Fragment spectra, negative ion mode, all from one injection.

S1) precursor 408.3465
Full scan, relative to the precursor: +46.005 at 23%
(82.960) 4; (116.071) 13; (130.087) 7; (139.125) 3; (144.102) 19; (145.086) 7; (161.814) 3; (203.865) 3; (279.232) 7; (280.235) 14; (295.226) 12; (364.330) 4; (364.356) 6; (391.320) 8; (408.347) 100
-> Likely formula C25H47NO3 ([M-H]-, ion C25H46NO3-). RT 156 s. CE 35.
Possible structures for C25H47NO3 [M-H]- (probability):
- CCCCCCCCC=CCCCCCCCC(=O)NC(CCCCC)C(=O)O (in silico), p=0.07
- none of these, p=0.93
Peaks:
- 408.347 = C25H46NO3- (precursor)
- 391.320 = C25H43O3- (NH3 lost)
- 364.356 = C24H46NO- (CO2 lost)
- 295.226 = C18H31O3-
- 279.232 = C18H31O2-
- 145.086 = C7H13O3-
- 144.102 = C7H14NO2-
- 130.087 = C6H12NO2-
- 116.071 = C5H10NO2-

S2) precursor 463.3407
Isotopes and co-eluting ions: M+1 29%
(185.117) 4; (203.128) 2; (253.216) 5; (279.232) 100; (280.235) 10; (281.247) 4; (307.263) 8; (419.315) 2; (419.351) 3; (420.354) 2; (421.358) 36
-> Ion formula C28H47O5-; adduct and structure open. Class: Prenol lipids. This scan alone may not settle the call. RT 156 s. CE 35.
Peaks:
- 307.263 = C20H35O2-
- 279.232 = C18H31O2-
- 253.216 = C16H29O2-

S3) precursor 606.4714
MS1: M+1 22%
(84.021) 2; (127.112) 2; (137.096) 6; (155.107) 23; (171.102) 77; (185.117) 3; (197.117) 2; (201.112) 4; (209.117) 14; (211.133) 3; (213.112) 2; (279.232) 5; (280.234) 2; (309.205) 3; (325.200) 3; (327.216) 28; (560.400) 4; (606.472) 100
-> Candidate ion formulas, none certain: C36H64NO6- (91% of fragment height). If C36H64NO6-: peaks explained: 327.216 C18H31O5-, 309.205 C18H29O4-, 279.232 C18H31O2-, 209.117 C12H17O3-, 201.112 C10H17O4-, 171.102 C9H15O3-, 155.107 C9H15O2-, 137.096 C9H13O-. RT 157 s. CE 35.

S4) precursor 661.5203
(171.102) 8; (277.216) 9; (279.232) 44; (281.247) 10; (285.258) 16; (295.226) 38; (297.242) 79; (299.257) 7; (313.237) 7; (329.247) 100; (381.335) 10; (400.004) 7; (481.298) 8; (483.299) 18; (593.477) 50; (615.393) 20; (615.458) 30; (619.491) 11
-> Likely formula C44H70O4 ([M-H]-, ion C44H69O4-). The spectrum may be mixed. RT 157 s. CE 35.
Possible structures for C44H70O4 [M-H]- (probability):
- CCC=CCC=CCC=CCC=CCC=CCCCCCC(=O)OC(C=CCC=CCC=CCCCCC)CCCCCCCC(=O)O, p=0.30
- CCC=CCC=CCC=CCC=CCC=CCCCCCC(=O)OC(CCCCCCC=CCC=CCC=CCCCCC)CC(=O)O (in silico), p=0.05
- none of these, p=0.65
Peaks:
- 381.335 = C24H45O3-
- 329.247 = C22H33O2-
- 313.237 = C18H33O4-
- 299.257 = C18H35O3-
- 297.242 = C18H33O3-
- 295.226 = C18H31O3-
- 285.258 = C21H33-
- 281.247 = C18H33O2-
- 279.232 = C18H31O2-
- 277.216 = C18H29O2-
- 171.102 = C9H15O3-

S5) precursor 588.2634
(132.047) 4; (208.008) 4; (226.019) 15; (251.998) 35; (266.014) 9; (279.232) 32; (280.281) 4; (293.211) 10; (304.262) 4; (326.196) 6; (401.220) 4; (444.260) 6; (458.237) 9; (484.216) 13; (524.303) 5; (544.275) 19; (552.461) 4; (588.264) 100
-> Precursor loses CO2 to 544.275. Candidate ion formulas, none certain: C31H42NO8S- (89% of fragment height). The spectrum may be mixed. RT 158 s. CE 35.

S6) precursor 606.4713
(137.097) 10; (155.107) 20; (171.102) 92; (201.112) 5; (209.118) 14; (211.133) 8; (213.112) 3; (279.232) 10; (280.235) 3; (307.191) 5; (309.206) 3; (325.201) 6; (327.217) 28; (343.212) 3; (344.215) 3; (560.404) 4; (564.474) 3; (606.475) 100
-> Candidate ion formulas, none certain: C36H64NO6- (91% of fragment height). If C36H64NO6-: peaks explained: 327.217 C18H31O5-, 325.201 C18H29O5-, 307.191 C18H27O4-, 279.232 C18H31O2-, 211.133 C12H19O3-, 209.118 C12H17O3-, 201.112 C10H17O4-, 171.102 C9H15O3-, 155.107 C9H15O2-, 137.097 C9H13O-. RT 160 s. CE 35.

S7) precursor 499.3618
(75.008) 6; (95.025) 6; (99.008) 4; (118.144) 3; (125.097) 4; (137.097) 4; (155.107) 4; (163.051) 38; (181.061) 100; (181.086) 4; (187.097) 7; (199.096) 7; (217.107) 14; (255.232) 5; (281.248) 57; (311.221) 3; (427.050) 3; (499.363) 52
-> Ion formula C28H51O7-; adduct and structure open. Another ion of the same compound would help confirm this. Some main peaks are unassigned, so the spectrum may be mixed. The spectrum may be mixed. RT 160 s. CE 35.

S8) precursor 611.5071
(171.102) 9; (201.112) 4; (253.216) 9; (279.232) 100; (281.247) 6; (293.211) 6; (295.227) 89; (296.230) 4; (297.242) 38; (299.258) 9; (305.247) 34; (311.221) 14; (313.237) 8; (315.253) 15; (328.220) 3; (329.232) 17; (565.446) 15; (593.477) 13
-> Likely formula C40H68O4 ([M-H]-, ion C40H67O4-). Class: Fatty Acyls. This scan alone may not settle the call. The spectrum may be mixed. RT 160 s. CE 35.
Possible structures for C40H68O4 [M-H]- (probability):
- CCCCCC=CCC=CCC=CC(CCCCCCCC(=O)O)OC(=O)CCCCCCCC=CCC=CCCCCC, p=0.26
- CCCCCC=CCC=CCCCCCCCC(=O)OCC=CCOC(=O)CCCCCCCC=CCC=CCCCCC, p=0.04
- CCC=CCC=CCC=CCC=CCCCCCCCCC(=O)OC(C=CCCCCCCCC)CCCCCCC(=O)O, p=0.03
- none of these, p=0.67
Peaks:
- 315.253 = C18H35O4-
- 313.237 = C18H33O4-
- 311.221 = C18H31O4-
- 305.247 = C20H33O2-
- 299.258 = C18H35O3-
- 297.242 = C18H33O3-
- 295.227 = C18H31O3-
- 293.211 = C18H29O3-
- 281.247 = C18H33O2-
- 279.232 = C18H31O2-
- 253.216 = C16H29O2-
- 201.112 = C10H17O4-
- 171.102 = C9H15O3-

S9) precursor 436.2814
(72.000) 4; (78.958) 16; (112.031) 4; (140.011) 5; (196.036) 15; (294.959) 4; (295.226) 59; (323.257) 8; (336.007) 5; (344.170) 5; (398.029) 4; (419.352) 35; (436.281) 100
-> Tentatively the lipid LPE O-16:1 (C21H44NO6P, [M-H]-). This scan alone may not settle the call. The spectrum may be mixed. RT 160 s. CE 35.
Peaks:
- 436.281 = C21H43NO6P- (precursor)
- 323.257 = C20H35O3-
- 295.226 = C18H31O3-
- 196.036 = C5H11NO5P-
- 140.011 = C2H7NO4P-
- 78.958 = O3P-

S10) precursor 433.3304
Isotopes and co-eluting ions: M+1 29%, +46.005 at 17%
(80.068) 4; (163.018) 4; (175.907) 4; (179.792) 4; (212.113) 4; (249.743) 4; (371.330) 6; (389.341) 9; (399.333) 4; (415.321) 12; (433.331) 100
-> Ion formula probably C27H45O4-. RT 161 s. CE 35.

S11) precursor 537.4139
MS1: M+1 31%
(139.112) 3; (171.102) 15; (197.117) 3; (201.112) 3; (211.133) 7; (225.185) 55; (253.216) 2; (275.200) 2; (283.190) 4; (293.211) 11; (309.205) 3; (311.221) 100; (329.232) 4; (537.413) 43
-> Ion formula probably C32H57O6-. RT 161 s. CE 35.
Peaks:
- 537.413 = C32H57O6- (precursor)
- 329.232 = C18H33O5-
- 311.221 = C18H31O4-
- 293.211 = C18H29O3-
- 283.190 = C16H27O4-
- 225.185 = C14H25O2-
- 211.133 = C12H19O3-
- 171.102 = C9H15O3-

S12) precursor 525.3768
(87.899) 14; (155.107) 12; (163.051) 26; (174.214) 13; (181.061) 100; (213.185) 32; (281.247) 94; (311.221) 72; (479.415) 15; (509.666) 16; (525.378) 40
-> Ion formula C30H53O7-; adduct and structure open. Class: Glycerolipids. This scan alone may not settle the call. The spectrum may be mixed. RT 162 s. CE 35.
Peaks:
- 525.378 = C30H53O7- (precursor)
- 311.221 = C18H31O4-
- 281.247 = C18H33O2-
- 213.185 = C13H25O2-
- 155.107 = C9H15O2-

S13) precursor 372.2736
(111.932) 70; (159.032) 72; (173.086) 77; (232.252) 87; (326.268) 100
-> Ion formula C20H38NO5-; adduct and structure open. This scan alone may not settle the call. RT 163 s. CE 35.

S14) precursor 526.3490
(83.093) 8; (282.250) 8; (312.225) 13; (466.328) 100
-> Likely formula C24H52NO6P ([M+HCOO]-, ion C25H53NO8P-). Class: Glycerophospholipids. This scan alone may not settle the call. RT 163 s. CE 35.
Peaks:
- 466.328 = C23H49NO6P- (C2H4O2 lost)

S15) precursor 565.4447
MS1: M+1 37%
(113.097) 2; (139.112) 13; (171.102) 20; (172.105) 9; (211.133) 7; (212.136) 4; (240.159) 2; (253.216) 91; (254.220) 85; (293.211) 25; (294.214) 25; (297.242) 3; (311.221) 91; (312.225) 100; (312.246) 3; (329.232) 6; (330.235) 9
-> Ion formula probably C34H61O6-. RT 163 s. CE 35.
Peaks:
- 329.232 = C18H33O5-
- 311.221 = C18H31O4-
- 293.211 = C18H29O3-
- 253.216 = C16H29O2-
- 211.133 = C12H19O3-
- 171.102 = C9H15O3-
- 139.112 = C9H15O-

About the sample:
Organism or sample type: Homo sapiens
MS platform: Obitrap ID-X Tribrid
Clinical group: deceased body donor
Material: tibial bone
Decomposition stage: Skeletonised
Time: 872 days post-mortem
Method: HILIC, negative ESI, metabolomics
Study: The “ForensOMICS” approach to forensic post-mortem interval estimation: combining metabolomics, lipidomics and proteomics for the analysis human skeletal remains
